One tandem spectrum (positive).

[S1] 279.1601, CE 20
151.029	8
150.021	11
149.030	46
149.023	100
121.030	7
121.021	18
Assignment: The ion is C16H23O4+. This scan alone may not settle the call. Eluted at 1.3 min.

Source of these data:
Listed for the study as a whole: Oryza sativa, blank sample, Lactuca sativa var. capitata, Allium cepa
Acquired on: Waters Xevo G2 Q-Tof
Sample metadata: organism: Oryza sativa; cultivar: Kinandang Patong; biomaterial provider: NARO Genebank; tissue: caryopsis; bio material: MAFF:JP248317
Data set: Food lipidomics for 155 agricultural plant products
